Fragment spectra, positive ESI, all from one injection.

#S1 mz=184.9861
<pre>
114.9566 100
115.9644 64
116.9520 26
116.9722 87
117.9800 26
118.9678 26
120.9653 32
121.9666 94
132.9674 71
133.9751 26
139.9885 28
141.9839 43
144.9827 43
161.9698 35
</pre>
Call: Reads as inorganic or metal-containing ion. RT = 429 s

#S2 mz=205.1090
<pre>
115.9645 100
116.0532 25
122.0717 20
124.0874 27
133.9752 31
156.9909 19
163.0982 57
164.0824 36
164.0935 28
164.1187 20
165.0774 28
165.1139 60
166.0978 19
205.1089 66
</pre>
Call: Neutral losses: C2H2O to 163.0982. Low-mass fragments fit 165.1139 C8H13N4+, 164.0935 C7H10N5+, 163.0982 C8H11N4+, 124.0874 C6H10N3+, 122.0717 C6H8N3+. RT = 431 s

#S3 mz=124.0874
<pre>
82.0528 21
83.0562 3
83.0606 6 [C4H7N2+ (loss of C2H3N)]
84.0446 5
107.0606 1 [C6H7N2+ (loss of NH3)]
124.0874 100 [C6H10N3+ precursor]
</pre>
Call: C6H10N3+; most likely C6H9N3 as [M+H]+. No structure assigned. RT = 426 s.
Ranked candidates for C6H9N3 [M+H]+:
Ampyzine, CN(C)c1cnccn1: 0.11
none of these: 0.89

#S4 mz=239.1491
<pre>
69.0703 5 [C5H9+]
73.0288 3
89.0598 100 [C4H9O2+]
90.0632 2
91.0544 8 [C7H7+]
121.1017 3
133.0864 37 [C6H13O3+]
134.0897 3
148.9773 5
153.0661 2
175.9856 7
176.9597 8
195.1234 5 [C8H19O5+ (loss of C2H4O)]
198.1860 6
</pre>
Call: Tentatively pentaethylene glycol, OCCOCCOCCOCCOCCO (C10H22O6, [M+H]+). RT = 425 s.
Ranked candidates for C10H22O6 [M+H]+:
pentaethylene glycol, OCCOCCOCCOCCOCCO: 0.51
none of these: 0.49

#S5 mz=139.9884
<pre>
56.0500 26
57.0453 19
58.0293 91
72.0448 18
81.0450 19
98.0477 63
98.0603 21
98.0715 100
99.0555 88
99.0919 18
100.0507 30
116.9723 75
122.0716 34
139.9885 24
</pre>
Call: Not annotated. RT = 426 s

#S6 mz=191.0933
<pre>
109.0764 13 [C6H9N2+ (loss of C3H2N2O)]
123.9648 35
128.0197 19
146.9808 12
148.0874 11 [C8H10N3+ (loss of HNCO)]
149.0826 32 [C7H9N4+ (loss of C2H2O)]
150.0666 24 [C7H8N3O+ (loss of C2H3N)]
150.0779 13
150.1030 24
151.0618 11 [C6H7N4O+ (loss of C3H4)]
151.0870 17 [C8H11N2O+ (loss of CN2)]
151.0981 20
175.0870 9
191.0934 100 [C9H11N4O+ precursor]
</pre>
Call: Best ion formula, uncertain: C9H11N4O+. RT = 431 s

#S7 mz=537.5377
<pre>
281.2954 29 [C18H37N2+]
282.2794 100 [C18H36NO+]
283.2828 21
299.3060 21 [C18H39N2O+]
300.3094 5
537.5374 4 [C34H69N2O2+ precursor]
</pre>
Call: [M+H]+ of C34H68N2O2; a weak lead is N-[2-(hexadecanoylamino)ethyl]hexadecanamide, CCCCCCCCCCCCCCCC(=O)NCCNC(=O)CCCCCCCCCCCCCCC or something close to it. Likely class: Fatty Acyls. RT = 428 s.
Ranked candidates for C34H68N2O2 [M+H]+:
N-[2-(hexadecanoylamino)ethyl]hexadecanamide, CCCCCCCCCCCCCCCC(=O)NCCNC(=O)CCCCCCCCCCCCCCC: 0.68
none of these: 0.32

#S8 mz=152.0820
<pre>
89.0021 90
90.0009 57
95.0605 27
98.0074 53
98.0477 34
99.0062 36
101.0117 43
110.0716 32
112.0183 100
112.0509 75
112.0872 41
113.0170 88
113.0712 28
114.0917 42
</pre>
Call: Best ion formula, uncertain: C7H10N3O+. Some main peaks are unassigned, so the spectrum may be mixed. RT = 421 s

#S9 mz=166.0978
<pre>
82.0528 4
83.0606 6 [C4H7N2+ (loss of C4H5NO)]
84.0446 3
120.0812 8
123.0795 3
124.0874 100 [C6H10N3+ (loss of C2H2O)]
125.0715 14 [C6H9N2O+ (loss of C2H3N)]
125.0826 55
125.0904 16
126.0667 18 [C5H8N3O+ (loss of C3H4)]
149.0713 14 [C8H9N2O+ (loss of NH3)]
150.0666 7 [C7H8N3O+ (loss of CH4)]
150.1029 4
166.0979 22 [C8H12N3O+ precursor]
</pre>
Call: C8H12N3O+; most likely C8H11N3O as [M+H]+. No structure assigned. RT = 423 s.
Ranked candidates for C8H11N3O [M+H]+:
N-(2,5-dimethylpyrimidin-4-yl)acetamide, CC(=O)Nc1nc(C)ncc1C (in silico): 0.09
CC(=O)Nc1cnc(C)nc1C (in silico): 0.04
CC(=O)Nc1nc(C)cnc1C (in silico): 0.04
none of these: 0.83

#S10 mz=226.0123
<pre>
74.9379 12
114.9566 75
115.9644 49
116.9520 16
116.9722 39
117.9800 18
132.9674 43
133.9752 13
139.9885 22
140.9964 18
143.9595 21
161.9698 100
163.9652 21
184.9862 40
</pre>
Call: Reads as inorganic or metal-containing ion. RT = 429 s

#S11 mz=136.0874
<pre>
53.9980 15
54.0344 16 [C3H4N+ (loss of C4H6N2)]
55.0422 37
56.0137 11
95.0605 34 [C5H7N2+ (loss of C2H3N)]
96.0446 14
96.0558 20 [C4H6N3+ (loss of C3H4)]
97.0398 21
109.0764 34 [C6H9N2+ (loss of HCN)]
110.0603 12
110.0716 13 [C5H8N3+ (loss of C2H2)]
111.0556 10
119.0608 13 [C7H7N2+ (loss of NH3)]
136.0876 100 [C7H10N3+ precursor]
</pre>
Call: Best ion formula, uncertain: C7H10N3+. RT = 431 s

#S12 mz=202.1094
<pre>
80.0372 28 [C4H4N2+•]
120.0560 20 [C6H6N3+ (loss of C4H6N2)]
124.0874 100 [C6H10N3+ (loss of C4H2N2)]
126.0555 22
138.0556 57
160.0870 21 [C9H10N3+ (loss of CH2N2)]
161.0711 19
161.0823 67 [C8H9N4+ (loss of C2H3N)]
162.0552 16
162.0663 25
162.1027 42 [C9H12N3+ (loss of CN2)]
163.0980 19 [C8H11N4+ (loss of C2HN)]
175.0985 30 [C9H11N4+ (loss of HCN)]
202.1093 77 [C10H12N5+ precursor]
</pre>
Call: Best ion formula, uncertain: C10H12N5+. This spectrum alone may not be enough to confirm it. RT = 424 s

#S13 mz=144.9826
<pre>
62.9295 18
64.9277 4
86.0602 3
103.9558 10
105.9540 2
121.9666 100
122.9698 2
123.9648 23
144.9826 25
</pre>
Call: Reads as inorganic or metal-containing ion. RT = 421 s

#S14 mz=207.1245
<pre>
83.0606 16 [C4H7N2+]
115.9645 100
117.9599 36
120.0812 19 [C8H10N+ (loss of C2H5N3O)]
124.0875 27 [C6H10N3+ (loss of C4H5NO)]
133.9752 30
148.0875 19 [C8H10N3+ (loss of C2H5NO)]
149.0714 51 [C8H9N2O+ (loss of C2H6N2)]
150.1031 19 [C8H12N3+ (loss of C2H3NO)]
156.9910 22
165.1140 76 [C8H13N4+ (loss of C2H2O)]
166.0980 54 [C8H12N3O+ (loss of C2H3N)]
167.0933 17 [C7H11N4O+ (loss of C3H4)]
207.1246 25 [C10H15N4O+ precursor]
</pre>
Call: Ion formula C10H15N4O+; adduct and structure open. Another ion of the same compound would help confirm this. RT = 421 s

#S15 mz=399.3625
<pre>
55.0548 6 [C4H7+]
57.0704 18 [C4H9+]
81.0702 6 [C6H9+]
83.0858 10 [C6H11+]
95.0856 11 [C7H11+]
97.0650 100 [C6H9O+]
109.0651 92 [C7H9O+]
109.1015 10 [C8H13+]
110.0682 5
123.0808 6 [C8H11O+]
135.1173 6 [C10H15+]
199.0739 6
381.3524 6 [C28H45+ (loss of H2O)]
399.3627 62 [C28H47O+ precursor]
</pre>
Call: Tentatively campest-4-en-3-one, CC(C)C(C)CCC(C)C1CCC2C3CCC4=CC(=O)CCC4(C)C3CCC12C (C28H46O, [M+H]+). RT = 428 s.
Ranked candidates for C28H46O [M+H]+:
campest-4-en-3-one, CC(C)C(C)CCC(C)C1CCC2C3CCC4=CC(=O)CCC4(C)C3CCC12C: 0.65
CCC(C)CCCC(C)C1CCC2C3CCC4=CC(=O)CCC4(C)C3CCC12C: 0.03
none of these: 0.32

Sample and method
Organism or sample type: Mus musculus
Instrument: Q-Exactive
Study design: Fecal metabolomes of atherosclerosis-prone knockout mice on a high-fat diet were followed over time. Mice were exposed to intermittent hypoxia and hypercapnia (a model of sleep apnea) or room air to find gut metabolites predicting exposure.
Sample metadata: material: feces
Data set: assorted dataset
